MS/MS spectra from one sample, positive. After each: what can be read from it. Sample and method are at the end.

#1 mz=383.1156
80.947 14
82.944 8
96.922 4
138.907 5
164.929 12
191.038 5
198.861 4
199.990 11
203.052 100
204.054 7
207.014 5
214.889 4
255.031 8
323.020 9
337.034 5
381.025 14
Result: Ion formula probably C12H24NaO12+. A better scan would help confirm this. Retention 0.2 min.

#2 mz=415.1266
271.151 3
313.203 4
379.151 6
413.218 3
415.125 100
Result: Ion formula probably C21H25ClNaO5+. Retention 4.5 min.
Peak formulas, by exact mass: 415.125 precursor | 379.151 C21H24NaO5+ (loss of HCl)
Ranked candidates for C21H25ClO5 [M+Na]+: Cloprednol, CC12C=CC(=O)C=C1C(Cl)=CC1C2C(O)CC2(C)C1CCC2(O)C(=O)CO (31%) | other (69%)

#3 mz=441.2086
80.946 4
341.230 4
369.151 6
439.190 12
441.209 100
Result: The ion is C20H34NaO9+. Another ion of the same compound would help confirm this. Retention 5.2 min.

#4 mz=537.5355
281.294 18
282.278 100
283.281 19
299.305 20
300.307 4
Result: Tentatively N-[2-(hexadecanoylamino)ethyl]hexadecanamide, CCCCCCCCCCCCCCCC(=O)NCCNC(=O)CCCCCCCCCCCCCCC or a related isomer (C34H68N2O2, [M+H]+). Likely class: Fatty Acyls. Retention 12.0 min.
Peak formulas, by exact mass: 299.305 C18H39N2O+ | 282.278 C18H36NO+ | 281.294 C18H37N2+
Ranked candidates for C34H68N2O2 [M+H]+: N-[2-(hexadecanoylamino)ethyl]hexadecanamide, CCCCCCCCCCCCCCCC(=O)NCCNC(=O)CCCCCCCCCCCCCCC (68%) | other (32%)

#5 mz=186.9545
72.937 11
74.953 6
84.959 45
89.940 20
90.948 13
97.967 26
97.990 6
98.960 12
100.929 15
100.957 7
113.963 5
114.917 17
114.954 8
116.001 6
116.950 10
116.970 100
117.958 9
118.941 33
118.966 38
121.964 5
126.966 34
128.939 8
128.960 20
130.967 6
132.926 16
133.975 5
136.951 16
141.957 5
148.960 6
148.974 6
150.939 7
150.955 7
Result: Likely inorganic or metal-containing ion. Retention 13.5 min.

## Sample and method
Organism: Homo sapiens
Mass spectrometer: maXis
Preparation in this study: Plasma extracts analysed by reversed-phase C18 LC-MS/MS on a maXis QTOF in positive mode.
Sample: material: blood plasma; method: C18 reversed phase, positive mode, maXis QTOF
Project: ONR - Human-Plasma - QTOF
Tags: human, plasma
